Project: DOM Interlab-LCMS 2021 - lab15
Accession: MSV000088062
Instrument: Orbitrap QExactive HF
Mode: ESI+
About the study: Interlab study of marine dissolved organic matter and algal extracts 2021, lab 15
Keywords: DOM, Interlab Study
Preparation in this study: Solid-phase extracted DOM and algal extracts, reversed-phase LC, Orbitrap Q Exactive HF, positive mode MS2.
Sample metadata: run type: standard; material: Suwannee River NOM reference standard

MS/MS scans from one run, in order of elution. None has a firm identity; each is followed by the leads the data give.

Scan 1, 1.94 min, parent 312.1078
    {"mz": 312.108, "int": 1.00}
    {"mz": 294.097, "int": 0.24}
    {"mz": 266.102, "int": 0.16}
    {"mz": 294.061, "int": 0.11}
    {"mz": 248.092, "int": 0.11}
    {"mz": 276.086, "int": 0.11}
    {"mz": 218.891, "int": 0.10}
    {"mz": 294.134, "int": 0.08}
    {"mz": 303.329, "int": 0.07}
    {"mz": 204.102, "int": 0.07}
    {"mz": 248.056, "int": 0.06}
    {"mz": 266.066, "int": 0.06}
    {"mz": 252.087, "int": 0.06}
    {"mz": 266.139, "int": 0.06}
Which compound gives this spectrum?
Best ion formula, uncertain: C14H18NO7+. Another ion of the same compound would help confirm this.

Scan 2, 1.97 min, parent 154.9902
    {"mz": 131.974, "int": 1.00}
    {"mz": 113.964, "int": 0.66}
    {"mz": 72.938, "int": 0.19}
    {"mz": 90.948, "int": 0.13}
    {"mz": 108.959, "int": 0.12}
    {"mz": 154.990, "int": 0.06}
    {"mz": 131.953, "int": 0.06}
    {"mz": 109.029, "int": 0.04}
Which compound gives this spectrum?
Likely inorganic or metal-containing ion. Estimated probability 0.80.

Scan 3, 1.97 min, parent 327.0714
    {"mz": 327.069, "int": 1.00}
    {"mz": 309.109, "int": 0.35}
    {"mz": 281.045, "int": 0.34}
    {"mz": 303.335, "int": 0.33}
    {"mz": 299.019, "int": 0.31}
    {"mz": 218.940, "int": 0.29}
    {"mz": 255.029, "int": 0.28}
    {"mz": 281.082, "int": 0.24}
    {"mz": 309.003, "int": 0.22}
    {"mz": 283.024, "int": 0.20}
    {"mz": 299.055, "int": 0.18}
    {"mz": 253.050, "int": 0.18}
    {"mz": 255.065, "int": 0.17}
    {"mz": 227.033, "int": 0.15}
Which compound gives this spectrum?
No annotation.

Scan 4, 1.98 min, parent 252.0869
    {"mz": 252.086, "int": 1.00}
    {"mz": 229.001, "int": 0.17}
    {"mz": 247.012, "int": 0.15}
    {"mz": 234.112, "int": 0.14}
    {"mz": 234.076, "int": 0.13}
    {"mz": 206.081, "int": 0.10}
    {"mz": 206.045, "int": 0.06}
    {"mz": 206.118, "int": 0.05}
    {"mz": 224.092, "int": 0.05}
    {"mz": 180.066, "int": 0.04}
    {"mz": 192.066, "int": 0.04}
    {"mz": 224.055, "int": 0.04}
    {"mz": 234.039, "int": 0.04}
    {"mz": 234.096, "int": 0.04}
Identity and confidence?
Losses from the precursor: CH2O2 to 206.081, C2H4O2 to 192.066.

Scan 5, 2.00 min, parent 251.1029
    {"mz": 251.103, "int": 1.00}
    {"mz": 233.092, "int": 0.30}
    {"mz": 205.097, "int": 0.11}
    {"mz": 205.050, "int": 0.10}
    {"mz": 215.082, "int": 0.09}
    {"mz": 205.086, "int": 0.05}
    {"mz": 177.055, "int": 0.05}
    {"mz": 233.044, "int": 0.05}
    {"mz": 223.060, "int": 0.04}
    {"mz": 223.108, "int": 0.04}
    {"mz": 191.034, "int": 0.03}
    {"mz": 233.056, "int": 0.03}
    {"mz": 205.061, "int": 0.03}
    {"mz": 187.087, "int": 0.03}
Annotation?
The ion is C12H15N2O4+.

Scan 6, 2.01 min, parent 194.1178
    {"mz": 194.118, "int": 1.00} "precursor"
    {"mz": 135.044, "int": 0.20} "C8H7O2+ (loss of C3H9N)"
    {"mz": 176.071, "int": 0.05}
    {"mz": 166.087, "int": 0.05} "C9H12NO2+ (loss of C2H4)"
    {"mz": 58.066, "int": 0.05} "C3H8N+"
    {"mz": 166.050, "int": 0.04}
    {"mz": 148.076, "int": 0.04} "C9H10NO+ (loss of C2H6O)"
    {"mz": 188.925, "int": 0.02}
    {"mz": 176.034, "int": 0.02}
    {"mz": 176.107, "int": 0.02} "C11H14NO+ (loss of H2O)"
    {"mz": 148.040, "int": 0.02}
    {"mz": 171.014, "int": 0.02}
    {"mz": 152.071, "int": 0.02} "C8H10NO2+ (loss of C3H6)"
    {"mz": 134.060, "int": 0.02} "C8H8NO+ (loss of C3H8O)"
What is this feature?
C11H16NO2+; most likely C11H15NO2 as [M+H]+. No structure assigned. Estimated probability 0.83.

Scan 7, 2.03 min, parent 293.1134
    {"mz": 293.114, "int": 1.00} "precursor"
    {"mz": 275.103, "int": 0.19} "C14H15N2O4+ (loss of H2O)"
    {"mz": 247.059, "int": 0.10}
    {"mz": 275.068, "int": 0.09}
    {"mz": 231.112, "int": 0.08}
    {"mz": 247.108, "int": 0.08} "C13H15N2O3+ (loss of CH2O2)"
    {"mz": 247.071, "int": 0.07}
    {"mz": 247.024, "int": 0.07}
    {"mz": 249.123, "int": 0.07}
    {"mz": 205.050, "int": 0.06} "C11H9O4+ (loss of C3H8N2O)"
    {"mz": 219.066, "int": 0.06} "C12H11O4+ (loss of C2H6N2O)"
    {"mz": 231.077, "int": 0.06} "C12H11N2O3+ (loss of C2H6O2)"
    {"mz": 265.034, "int": 0.06}
    {"mz": 203.070, "int": 0.06} "C12H11O3+ (loss of C2H6N2O2)"
Best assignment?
C14H17N2O5+; most likely C14H16N2O5 as [M+H]+. No structure assigned. Estimated probability 0.73.

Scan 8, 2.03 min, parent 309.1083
    {"mz": 309.109, "int": 1.00} "precursor"
    {"mz": 291.098, "int": 0.26} "C14H15N2O5+ (loss of H2O)"
    {"mz": 273.087, "int": 0.07} "C14H13N2O4+ (loss of 2 H2O)"
    {"mz": 263.103, "int": 0.07} "C13H15N2O4+ (loss of CH2O2)"
    {"mz": 247.108, "int": 0.06} "C13H15N2O3+ (loss of CH2O3)"
    {"mz": 235.072, "int": 0.05} "C11H11N2O4+ (loss of C3H6O2)"
    {"mz": 291.134, "int": 0.05}
    {"mz": 281.044, "int": 0.04}
    {"mz": 189.066, "int": 0.04} "C10H9N2O2+"
    {"mz": 263.055, "int": 0.04}
    {"mz": 303.342, "int": 0.04}
    {"mz": 265.119, "int": 0.03} "C13H17N2O4+ (loss of CO2)"
    {"mz": 217.049, "int": 0.03} "C12H9O4+ (loss of C2H8N2O2)"
    {"mz": 245.093, "int": 0.03} "C13H13N2O3+ (loss of CH2O2 + H2O)"
Which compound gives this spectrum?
C14H17N2O6+; most likely C14H16N2O6 as [M+H]+. No structure assigned. Estimated probability 0.70.
